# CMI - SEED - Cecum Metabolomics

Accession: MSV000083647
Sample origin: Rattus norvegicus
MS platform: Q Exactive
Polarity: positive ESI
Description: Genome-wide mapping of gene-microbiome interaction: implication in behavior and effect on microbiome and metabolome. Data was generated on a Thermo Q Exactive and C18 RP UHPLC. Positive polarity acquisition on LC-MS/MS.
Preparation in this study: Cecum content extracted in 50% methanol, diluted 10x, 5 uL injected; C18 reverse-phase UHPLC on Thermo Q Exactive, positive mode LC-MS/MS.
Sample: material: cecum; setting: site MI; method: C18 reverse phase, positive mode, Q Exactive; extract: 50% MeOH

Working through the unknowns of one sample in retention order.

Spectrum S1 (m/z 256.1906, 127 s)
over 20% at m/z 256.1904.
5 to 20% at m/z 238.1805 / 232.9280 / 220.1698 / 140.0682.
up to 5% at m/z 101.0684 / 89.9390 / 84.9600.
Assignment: Tentative composition C14H26NO3+.

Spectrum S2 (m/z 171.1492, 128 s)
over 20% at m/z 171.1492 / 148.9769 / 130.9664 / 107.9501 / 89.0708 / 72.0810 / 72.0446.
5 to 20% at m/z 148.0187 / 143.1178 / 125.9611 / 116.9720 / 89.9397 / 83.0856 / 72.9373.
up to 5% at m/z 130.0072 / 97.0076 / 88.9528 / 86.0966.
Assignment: Tentative composition C9H19N2O+. Some main peaks are unassigned, so the spectrum may be mixed.

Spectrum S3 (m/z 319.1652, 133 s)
over 20% at m/z 319.1647 [precursor] / 219.1124 [C12H15N2O2+].
up to 5% at m/z 231.7529 / 129.9136 / 118.0860 [C5H12NO2+] / 101.0596 [C5H9O2+] / 55.0547 [C4H7+].
Assignment: Tentative composition C17H23N2O4+. A better scan would help confirm this. Estimated probability 0.70.

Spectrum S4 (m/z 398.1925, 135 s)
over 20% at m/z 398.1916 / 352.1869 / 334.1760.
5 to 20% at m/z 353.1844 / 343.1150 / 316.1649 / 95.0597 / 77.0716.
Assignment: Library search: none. Formula candidates: C19H24N7O3+ 0.40; C18H28N3O7+ 0.13. Losses from the precursor: CH2O2 to 352.1869, CH2O2 + H2O to 334.1760. Fragments with one fitting formula: 95.0597 C5H7N2+.

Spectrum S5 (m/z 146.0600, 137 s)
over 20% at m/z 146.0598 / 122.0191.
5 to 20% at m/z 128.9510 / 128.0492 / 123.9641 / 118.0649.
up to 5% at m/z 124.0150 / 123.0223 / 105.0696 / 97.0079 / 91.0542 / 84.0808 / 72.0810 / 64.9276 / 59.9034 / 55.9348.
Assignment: Ion formula C9H8NO+; adduct and structure open.

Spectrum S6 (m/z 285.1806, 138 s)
over 20% at m/z 285.1803 [precursor].
5 to 20% at m/z 186.0913 [C12H12NO+] / 168.1020 [C9H14NO2+] / 101.0596 [C5H9O2+].
up to 5% at m/z 255.1101 / 108.0810 [C7H10N+] / 86.0964 [C5H12N+] / 55.0545 [C4H7+].
Assignment: C14H25N2O4+; most likely C14H24N2O4 as [M+H]+. No structure assigned. A better scan would help confirm this. Estimated probability 0.78.

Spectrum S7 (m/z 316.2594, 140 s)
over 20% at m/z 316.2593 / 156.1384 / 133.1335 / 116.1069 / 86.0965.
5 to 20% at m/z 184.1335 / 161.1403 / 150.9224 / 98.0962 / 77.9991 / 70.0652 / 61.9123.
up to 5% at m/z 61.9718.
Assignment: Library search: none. Formula candidates: C16H34N3O3+ 0.43. Fragments with one fitting formula: 156.1384 C9H18NO+, 133.1335 C6H17N2O+, 116.1069 C6H14NO+, 98.0962 C6H12N+, 86.0965 C5H12N+, 70.0652 C4H8N+. Commonly read as 86.0965 (leucine or isoleucine immonium), though other structures fit.

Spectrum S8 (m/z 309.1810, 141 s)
over 20% at m/z 309.1803 [precursor] / 209.1283 [C11H17N2O2+].
5 to 20% at m/z 101.0597 [C5H9O2+].
up to 5% at m/z 210.1306 / 147.0916 / 109.0759 [C6H9N2+] / 83.0490 [C5H7O+] / 55.0548 [C4H7+].
Assignment: Tentative composition C16H25N2O4+. Estimated probability 0.58.

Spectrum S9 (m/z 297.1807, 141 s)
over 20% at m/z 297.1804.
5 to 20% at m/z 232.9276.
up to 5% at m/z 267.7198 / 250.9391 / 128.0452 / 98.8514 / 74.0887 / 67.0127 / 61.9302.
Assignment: Reads as inorganic or metal-containing ion. A better scan would help confirm this. Estimated probability 0.78.

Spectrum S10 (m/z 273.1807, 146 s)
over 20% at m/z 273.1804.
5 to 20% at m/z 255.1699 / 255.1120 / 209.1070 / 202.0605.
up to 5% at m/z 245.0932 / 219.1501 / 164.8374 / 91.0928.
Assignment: Tentative composition C13H25N2O4+. A better scan would help confirm this.

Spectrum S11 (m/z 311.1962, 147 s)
over 20% at m/z 311.1957 [precursor].
5 to 20% at m/z 211.1444 [C11H19N2O2+].
up to 5% at m/z 293.1852 [C16H25N2O3+] / 225.1232 [C11H17N2O3+] / 146.1318 / 69.0700 [C5H9+] / 68.9020 / 52.9772.
Assignment: C16H27N2O4+; most likely C16H26N2O4 as [M+H]+. No structure assigned. A better scan would help confirm this. Estimated probability 0.83.

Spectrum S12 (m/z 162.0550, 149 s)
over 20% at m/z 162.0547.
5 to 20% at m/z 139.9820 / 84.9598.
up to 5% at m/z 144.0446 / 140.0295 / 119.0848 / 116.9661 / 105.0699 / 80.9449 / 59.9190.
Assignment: Tentative composition C9H8NO2+. A better scan would help confirm this.

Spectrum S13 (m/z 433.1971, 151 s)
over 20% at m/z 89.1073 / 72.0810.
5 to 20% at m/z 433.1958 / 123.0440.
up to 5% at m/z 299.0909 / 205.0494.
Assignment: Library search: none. No confident formula. Fragments with one fitting formula: 123.0440 C7H7O2+, 89.1073 C4H13N2+, 72.0810 C4H10N+.

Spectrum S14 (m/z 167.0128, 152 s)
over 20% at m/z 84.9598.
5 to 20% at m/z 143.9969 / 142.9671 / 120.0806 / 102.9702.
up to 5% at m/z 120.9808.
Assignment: Reads as calcium adduct ion (CaC5H7N2O2+). Estimated probability 0.86.

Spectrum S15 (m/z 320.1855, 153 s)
over 20% at m/z 320.1850 [precursor] / 220.1331 [C13H18NO2+].
5 to 20% at m/z 182.1178 [C10H16NO2+] / 101.0596 [C5H9O2+].
up to 5% at m/z 315.1371 / 70.8951 / 55.0546 [C4H7+].
Assignment: C18H26NO4+; most likely C18H25NO4 as [M+H]+. No structure assigned. A better scan would help confirm this. Estimated probability 0.83.

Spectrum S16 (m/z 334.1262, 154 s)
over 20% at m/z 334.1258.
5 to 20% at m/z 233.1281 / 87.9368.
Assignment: Tentative composition C15H21NNaO6+. A better scan would help confirm this.

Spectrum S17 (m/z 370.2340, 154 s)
over 20% at m/z 370.2331 [precursor] / 156.0769 [C6H10N3O2+] / 110.0712 [C5H8N3+].
5 to 20% at m/z 324.2281 [C17H30N3O3+] / 95.0606 [C5H7N2+].
up to 5% at m/z 257.7292 / 112.0869 [C5H10N3+] / 55.0798.
Assignment: Tentative composition C18H32N3O5+. Estimated probability 0.84.

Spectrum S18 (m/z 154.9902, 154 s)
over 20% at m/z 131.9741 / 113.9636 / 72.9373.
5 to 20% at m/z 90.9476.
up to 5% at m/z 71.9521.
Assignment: Reads as inorganic or metal-containing ion. Estimated probability 0.80.

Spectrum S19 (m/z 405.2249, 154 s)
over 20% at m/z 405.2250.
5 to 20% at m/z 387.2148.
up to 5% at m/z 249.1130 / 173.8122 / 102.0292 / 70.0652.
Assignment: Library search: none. Formula candidates: C22H30N4NaO2+ 0.10. Losses from the precursor: H2O to 387.2148. Fragments with one fitting formula: 70.0652 C4H8N+. Commonly read as 70.0652 (proline immonium), though other structures fit.
